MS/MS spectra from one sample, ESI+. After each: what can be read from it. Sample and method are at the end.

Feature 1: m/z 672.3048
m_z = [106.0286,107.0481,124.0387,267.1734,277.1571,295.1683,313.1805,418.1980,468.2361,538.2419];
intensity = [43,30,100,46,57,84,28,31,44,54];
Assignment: Main product ions: 295.1683 C20H23O2+, 277.1571 C20H21O+, 124.0387 C6H6NO2+. Likely formula C35H45NO12 ([M+H]+, ion C35H46NO12+). tR 333 s.

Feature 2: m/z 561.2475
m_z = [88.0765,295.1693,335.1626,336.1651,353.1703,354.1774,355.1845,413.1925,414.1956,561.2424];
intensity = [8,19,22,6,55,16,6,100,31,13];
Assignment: Tentative composition C31H38NaO8+. tR 334 s.

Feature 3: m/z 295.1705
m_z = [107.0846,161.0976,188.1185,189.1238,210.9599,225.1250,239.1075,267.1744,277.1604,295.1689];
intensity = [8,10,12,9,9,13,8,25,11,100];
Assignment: Neutral losses: H2O to 277.1604, CO to 267.1744, C4H8 to 239.1075. Tentative composition C20H23O2+. tR 338 s.

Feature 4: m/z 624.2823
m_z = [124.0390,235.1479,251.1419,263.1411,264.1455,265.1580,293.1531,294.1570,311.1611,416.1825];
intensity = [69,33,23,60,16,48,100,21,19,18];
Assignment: Fragment formulas: 293.1531 C20H21O2+, 124.0390 C6H6NO2+. Tentatively C=C(C)C1C=CC(OC(=O)c2cccnc2)C23COC(C)(C(=O)C4(OC(C)=O)CC(C)C(OC(=O)CC)C4C2OC(=O)CC)C13 or a related isomer (C34H41NO10, [M+H]+). tR 339 s.
Chance of each structure for C34H41NO10 [M+H]+: C=C(C)C1C=CC(OC(=O)c2cccnc2)C23COC(C)(C(=O)C4(OC(C)=O)CC(C)C(OC(=O)CC)C4C2OC(=O)CC)C13, p=8% | C=C(C)C1C=CC(OC(=O)c2ccccn2)C23COC(C)(C(=O)C4(OC(C)=O)CC(C)C(OC(=O)CC)C4C2OC(=O)CC)C13, p=6% | other, p=86%

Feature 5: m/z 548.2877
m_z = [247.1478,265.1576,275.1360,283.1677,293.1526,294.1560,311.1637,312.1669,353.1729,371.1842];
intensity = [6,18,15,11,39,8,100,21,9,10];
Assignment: Likely formula C29H38O9 ([M+NH4]+, ion C29H42NO9+). A better scan would help confirm this. tR 341 s.
Chance of each structure for C29H38O9 [M+NH4]+: CC=C(C)C(=O)OC1C(OC(C)=O)C(C)=CC23OC2(CC(C)C3=O)C(=O)C(C)C(OC(C)=O)C2C1C2(C)C, p=24% | other, p=76%

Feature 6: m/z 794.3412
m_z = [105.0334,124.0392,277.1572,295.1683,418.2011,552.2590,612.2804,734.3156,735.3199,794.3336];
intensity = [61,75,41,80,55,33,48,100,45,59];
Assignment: Neutral losses: C2H4O2 to 734.3156. Tentative composition C42H52NO14+. tR 345 s.

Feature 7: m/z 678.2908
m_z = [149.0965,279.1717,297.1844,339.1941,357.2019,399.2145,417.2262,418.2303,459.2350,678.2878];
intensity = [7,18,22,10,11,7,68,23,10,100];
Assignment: Tentative composition C35H45NNaO11+. Another ion of the same compound would help confirm this. tR 347 s.

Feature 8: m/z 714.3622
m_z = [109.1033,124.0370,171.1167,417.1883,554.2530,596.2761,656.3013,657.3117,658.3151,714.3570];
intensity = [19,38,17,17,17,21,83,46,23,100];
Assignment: Candidate ion formulas, none certain: C35H57NO12P+ (score 0.12, explains 91%). tR 348 s.

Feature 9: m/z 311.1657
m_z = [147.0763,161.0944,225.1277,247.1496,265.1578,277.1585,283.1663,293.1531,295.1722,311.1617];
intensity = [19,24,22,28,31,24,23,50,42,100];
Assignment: Neutral losses: H2O to 293.1531, CH2O2 to 265.1578, CH2O2 + H2O to 247.1496. Main product ions: 293.1531 C20H21O2+, 283.1663 C19H23O2+, 265.1578 C19H21O+, 247.1496 C19H19+, 225.1277 C16H17O+, 161.0944 C11H13O+. Tentative composition C20H23O3+. May be an in-source fragment. tR 349 s.

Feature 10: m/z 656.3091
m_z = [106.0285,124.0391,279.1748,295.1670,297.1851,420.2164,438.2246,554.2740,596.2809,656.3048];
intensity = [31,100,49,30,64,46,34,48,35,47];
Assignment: Likely formula C35H45NO11 ([M+H]+, ion C35H46NO11+). tR 352 s.
Chance of each structure for C35H45NO11 [M+H]+: C=C1CC(OC(C)=O)C(OC(=O)c2cccnc2)C(C)(C)C=CC(C)C(=O)C2(OC(C)=O)CC(C)C(OC(=O)CC)C2C1OC(C)=O, p=35% | other, p=65%

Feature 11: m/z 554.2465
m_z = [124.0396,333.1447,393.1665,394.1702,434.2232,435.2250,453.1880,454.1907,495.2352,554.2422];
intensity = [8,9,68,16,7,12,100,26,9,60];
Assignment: Candidate ion formulas, none certain: C23H40NO14+ (score 0.19, explains 97%). tR 353 s.

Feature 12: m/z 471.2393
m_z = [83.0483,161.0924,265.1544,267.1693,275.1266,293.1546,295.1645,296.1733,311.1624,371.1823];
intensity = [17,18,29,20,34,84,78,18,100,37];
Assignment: Tentative composition C27H35O7+. A better scan would help confirm this. tR 355 s.

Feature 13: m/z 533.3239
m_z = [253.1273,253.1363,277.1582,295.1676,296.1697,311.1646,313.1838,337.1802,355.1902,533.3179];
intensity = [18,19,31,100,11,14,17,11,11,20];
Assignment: Tentative composition C29H45N2O7+. Another ion of the same compound would help confirm this. tR 358 s.

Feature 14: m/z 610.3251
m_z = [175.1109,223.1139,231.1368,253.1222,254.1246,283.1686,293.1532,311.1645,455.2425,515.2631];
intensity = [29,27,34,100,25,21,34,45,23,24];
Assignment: Likely formula C31H44O11 ([M+NH4]+, ion C31H48NO11+). A better scan would help confirm this. tR 361 s.

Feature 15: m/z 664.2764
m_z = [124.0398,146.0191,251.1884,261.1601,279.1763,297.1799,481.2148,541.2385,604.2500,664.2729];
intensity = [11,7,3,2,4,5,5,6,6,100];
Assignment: Neutral losses: C2H4O2 to 604.2500. Tentative composition C34H43NNaO11+. A better scan would help confirm this. tR 364 s.
Chance of each structure for C34H43NO11 [M+Na]+: C=C1C(OC(C)=O)CC(OC(=O)c2cccnc2)C(C)(C)C=CC(C)C(=O)C2(OC(C)=O)CC(C)C(OC(C)=O)C2C1OC(C)=O, p=12% | C=C(C)C1C=CC(OC(C)=O)C23COC(O)(C(C)(O)C12)C1(OC(C)=O)CC(C)C(OC(=O)CCC)C1C3OC(=O)c1cccnc1, p=3% | other, p=85%

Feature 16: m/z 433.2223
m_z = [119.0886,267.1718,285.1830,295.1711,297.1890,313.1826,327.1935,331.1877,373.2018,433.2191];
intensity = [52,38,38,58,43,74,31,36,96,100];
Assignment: Neutral losses: C2H4O2 to 373.2018. Main product ions: 373.2018 C22H29O5+, 313.1826 C20H25O3+, 285.1830 C19H25O2+, 267.1718 C19H23O+. Tentative composition C24H33O7+. tR 371 s.

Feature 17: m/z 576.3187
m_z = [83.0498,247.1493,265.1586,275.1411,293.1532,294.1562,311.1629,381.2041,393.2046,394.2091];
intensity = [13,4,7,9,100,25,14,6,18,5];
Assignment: Tentatively CC=C(C)C(=O)OCC1(C)C2C3C=C(COC(C)=O)CC4(O)C(=O)C(C)=CC4C3(O)C(C)CC21OC(=O)C(C)C or a related isomer (C31H42O9, [M+NH4]+). Likely class: Prenol lipids. tR 372 s.
Chance of each structure for C31H42O9 [M+NH4]+: CC=C(C)C(=O)OCC1(C)C2C3C=C(COC(C)=O)CC4(O)C(=O)C(C)=CC4C3(O)C(C)CC21OC(=O)C(C)C, p=18% | CC=C(C)C(=O)OC12CC(C)C3(O)C(C=C(COC(C)=O)CC4(O)C(=O)C(C)=CC43)C1C2(C)COC(=O)C(C)C, p=11% | other, p=71%

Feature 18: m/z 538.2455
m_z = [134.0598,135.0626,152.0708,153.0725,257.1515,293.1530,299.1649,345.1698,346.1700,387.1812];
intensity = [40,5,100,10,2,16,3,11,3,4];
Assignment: Assigned ions: 345.1698 C20H25O5+, 293.1530 C20H21O2+, 152.0708 C8H10NO2+, 134.0598 C8H8NO+. Likely formula C30H35NO8 ([M+H]+, ion C30H36NO8+). Likely class: Prenol lipids. tR 376 s.
Chance of each structure for C30H35NO8 [M+H]+: CNc1ccccc1C(=O)OC1C(C)C2(O)C(C=C(C=O)CC3(O)C(=O)C(C)=CC32)C2C(C)(C)C12OC(C)=O (in silico), p=5% | CNc1ccccc1C(=O)OC1C(C)C2(O)C3C=C(C)C(=O)C3CC(CC=O)=CC2C2C(C)(C)C12OC(=O)O, p=5% | other, p=90%

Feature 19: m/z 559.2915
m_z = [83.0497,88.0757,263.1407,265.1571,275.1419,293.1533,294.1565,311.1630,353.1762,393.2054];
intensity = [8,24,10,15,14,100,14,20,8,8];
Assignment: Likely formula C31H42O9 ([M+H]+, ion C31H43O9+). Likely class: Prenol lipids. tR 379 s.
Chance of each structure for C31H42O9 [M+H]+: CC=C(C)C(=O)OCC1(C)C2C3C=C(COC(C)=O)CC4(O)C(=O)C(C)=CC4C3(O)C(C)CC21OC(=O)C(C)C, p=30% | CC=C(C)C(=O)OC12CC(C)C3(O)C(C=C(COC(C)=O)CC4(O)C(=O)C(C)=CC43)C1C2(C)COC(=O)C(C)C, p=13% | other, p=57%

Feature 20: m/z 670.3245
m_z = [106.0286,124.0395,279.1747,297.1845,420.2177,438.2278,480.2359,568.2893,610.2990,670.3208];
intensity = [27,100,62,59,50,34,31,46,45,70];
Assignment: Neutral losses: C2H4O2 to 610.2990. Fragment formulas: 279.1747 C20H23O+, 124.0395 C6H6NO2+. Tentatively C=C1CC(OC(C)=O)C(OC(=O)c2cccnc2)C(C)(C)C=CC(C)C(=O)C2(OC(C)=O)CC(C)C(OC(=O)C(C)C)C2C1OC(C)=O or a related isomer (C36H47NO11, [M+H]+). tR 384 s.
Chance of each structure for C36H47NO11 [M+H]+: C=C1CC(OC(C)=O)C(OC(=O)c2cccnc2)C(C)(C)C=CC(C)C(=O)C2(OC(C)=O)CC(C)C(OC(=O)C(C)C)C2C1OC(C)=O, p=24% | Esulatin M, (rel)-, C=C1C(OC(=O)C(C)C)CC(OC(=O)c2cccnc2)C(C)(C)C=CC(C)C(=O)C2(OC(C)=O)CC(C)C(OC(C)=O)C2C1OC(C)=O, p=9% | other, p=67%

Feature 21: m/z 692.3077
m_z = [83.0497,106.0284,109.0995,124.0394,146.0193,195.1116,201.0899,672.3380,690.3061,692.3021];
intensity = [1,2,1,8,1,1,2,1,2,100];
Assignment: Likely formula C36H47NO11 ([M+Na]+, ion C36H47NNaO11+). Another ion of the same compound would help confirm this. tR 387 s.

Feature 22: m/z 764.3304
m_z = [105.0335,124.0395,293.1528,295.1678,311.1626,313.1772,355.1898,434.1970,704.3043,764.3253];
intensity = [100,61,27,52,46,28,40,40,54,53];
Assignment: Neutral losses: C2H4O2 to 704.3043. Main product ions: 704.3043 C39H46NO11+, 124.0395 C6H6NO2+, 105.0335 C7H5O+. Tentative composition C41H50NO13+. tR 390 s.

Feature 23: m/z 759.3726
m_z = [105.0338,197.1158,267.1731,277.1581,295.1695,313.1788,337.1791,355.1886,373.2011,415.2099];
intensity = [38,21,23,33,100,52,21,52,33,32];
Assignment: Tentative composition C39H55N2O13+. Another ion of the same compound would help confirm this. tR 391 s.

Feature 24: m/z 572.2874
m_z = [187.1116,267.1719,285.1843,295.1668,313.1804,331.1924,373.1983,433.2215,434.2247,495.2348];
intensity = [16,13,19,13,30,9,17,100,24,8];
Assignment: Likely formula C31H38O9 ([M+NH4]+, ion C31H42NO9+). A better scan would help confirm this. tR 393 s.

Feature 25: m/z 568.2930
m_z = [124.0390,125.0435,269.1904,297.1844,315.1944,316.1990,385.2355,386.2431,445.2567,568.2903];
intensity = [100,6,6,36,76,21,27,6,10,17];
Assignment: Fragments: 385.2355 C24H33O4+, 315.1944 C20H27O3+, 297.1844 C20H25O2+, 124.0390 C6H6NO2+. Likely formula C32H41NO8 ([M+H]+, ion C32H42NO8+). tR 394 s.
Chance of each structure for C32H41NO8 [M+H]+: CC(=O)OC1(C)C(OC(=O)C(C)C)C(OC(=O)c2cccnc2)C2(C)C(C)=CCCC2C1(C)CCC1=CC(=O)OC1 (in silico), p=10% | CCCC(=O)OC1C(C)CC2(OC(C)=O)C(=O)C(C)=CC3C(CCC4(CO4)C(OC(=O)c4cccnc4)C12)C3(C)C (in silico), p=5% | other, p=85%

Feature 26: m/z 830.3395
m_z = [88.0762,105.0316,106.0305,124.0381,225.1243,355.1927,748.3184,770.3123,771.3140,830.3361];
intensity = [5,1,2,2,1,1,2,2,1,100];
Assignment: Neutral losses: C2H4O2 to 770.3123. Likely Jatrophane 3, C=C1C(OC(=O)C(C)C)C(O)C(OC(=O)c2cccnc2)C(C)(C)C=CC(C)C(OC(C)=O)C2(O)CC(C)(OC(C)=O)C(OC(=O)c3ccccc3)C2C1OC(C)=O (C43H53NO14, [M+Na]+). tR 401 s.
Chance of each structure for C43H53NO14 [M+Na]+: Jatrophane 3, C=C1C(OC(=O)C(C)C)C(O)C(OC(=O)c2cccnc2)C(C)(C)C=CC(C)C(OC(C)=O)C2(O)CC(C)(OC(C)=O)C(OC(=O)c3ccccc3)C2C1OC(C)=O, p=72% | other, p=28%

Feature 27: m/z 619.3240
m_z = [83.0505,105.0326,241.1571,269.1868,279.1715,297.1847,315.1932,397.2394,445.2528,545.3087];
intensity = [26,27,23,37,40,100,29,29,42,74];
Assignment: Tentative composition C32H47N2O10+. Another ion of the same compound would help confirm this. tR 401 s.

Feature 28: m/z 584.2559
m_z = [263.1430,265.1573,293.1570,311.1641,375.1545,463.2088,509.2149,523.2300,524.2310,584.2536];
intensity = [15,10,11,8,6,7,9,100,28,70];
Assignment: Candidate ion formulas, none certain: C24H42NO15+ (score 0.31, explains 97%). tR 404 s.

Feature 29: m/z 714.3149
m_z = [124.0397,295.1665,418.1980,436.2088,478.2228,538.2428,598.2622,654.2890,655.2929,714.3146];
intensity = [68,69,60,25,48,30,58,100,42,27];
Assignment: Neutral losses: C2H4O2 to 654.2890. Likely formula C37H47NO13 ([M+H]+, ion C37H48NO13+). A better scan would help confirm this. tR 407 s.

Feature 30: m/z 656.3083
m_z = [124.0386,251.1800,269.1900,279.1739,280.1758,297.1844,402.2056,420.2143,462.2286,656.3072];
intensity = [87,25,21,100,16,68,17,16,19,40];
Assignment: Main product ions: 402.2056 C26H28NO3+, 297.1844 C20H25O2+, 279.1739 C20H23O+, 269.1900 C19H25O+, 251.1800 C19H23+, 124.0386 C6H6NO2+. Likely formula C35H45NO11 ([M+H]+, ion C35H46NO11+). tR 410 s.

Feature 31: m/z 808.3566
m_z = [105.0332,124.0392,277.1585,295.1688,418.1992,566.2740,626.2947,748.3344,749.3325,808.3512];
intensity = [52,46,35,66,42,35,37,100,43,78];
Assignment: Neutral losses: C2H4O2 to 748.3344. Tentatively Jatrophane 3, C=C1C(OC(=O)C(C)C)C(O)C(OC(=O)c2cccnc2)C(C)(C)C=CC(C)C(OC(C)=O)C2(O)CC(C)(OC(C)=O)C(OC(=O)c3ccccc3)C2C1OC(C)=O or a related isomer (C43H53NO14, [M+H]+). tR 412 s.
Chance of each structure for C43H53NO14 [M+H]+: Jatrophane 3, C=C1C(OC(=O)C(C)C)C(O)C(OC(=O)c2cccnc2)C(C)(C)C=CC(C)C(OC(C)=O)C2(O)CC(C)(OC(C)=O)C(OC(=O)c3ccccc3)C2C1OC(C)=O, p=10% | other, p=90%

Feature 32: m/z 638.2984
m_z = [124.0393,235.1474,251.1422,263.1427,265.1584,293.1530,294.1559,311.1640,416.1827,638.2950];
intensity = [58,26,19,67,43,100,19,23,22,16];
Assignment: Likely formula C35H43NO10 ([M+H]+, ion C35H44NO10+). A better scan would help confirm this. tR 414 s.
Chance of each structure for C35H43NO10 [M+H]+: C=C(C)C1C=CC(OC(=O)c2cccnc2)C23COC(C)(C(=O)C4(OC(C)=O)CC(C)C(OC(=O)CC)C4C2OC(=O)CCC)C13, p=7% | C=C(C)C1C=CC(OC(=O)c2ccccn2)C23COC(C)(C(=O)C4(OC(C)=O)CC(C)C(OC(=O)CC)C4C2OC(=O)CCC)C13, p=3% | C=C(C)C1C=CC(OC(=O)c2cccnc2)C23COC(C)(C(=O)C4(OC(C)=O)CC(C)C(OC(=O)CCC)C4C2OC(=O)CC)C13, p=3% | C=C(C)C1C=CC(OC(=O)c2ccccn2)C23COC(C)(C(=O)C4(OC(C)=O)CC(C)C(OC(=O)CCC)C4C2OC(=O)CC)C13, p=3% | other, p=84%

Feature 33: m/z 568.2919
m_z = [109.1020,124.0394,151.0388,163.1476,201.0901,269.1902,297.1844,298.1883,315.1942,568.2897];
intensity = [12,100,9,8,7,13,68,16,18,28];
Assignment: Likely formula C32H41NO8 ([M+H]+, ion C32H42NO8+). tR 416 s.

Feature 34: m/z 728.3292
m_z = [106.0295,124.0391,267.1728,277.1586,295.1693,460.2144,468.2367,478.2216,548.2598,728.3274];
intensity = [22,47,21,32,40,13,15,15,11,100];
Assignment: Neutral losses: C6H12O6 to 548.2598. Fragment formulas: 295.1693 C20H23O2+, 277.1586 C20H21O+, 124.0391 C6H6NO2+. Tentative composition C38H50NO13+. tR 418 s.

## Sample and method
MS platform: Maxis II q-TOF
Preparation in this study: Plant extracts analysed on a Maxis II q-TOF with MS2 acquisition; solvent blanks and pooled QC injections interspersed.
Run type: pooled QC
Project: Various plant parts
Accession: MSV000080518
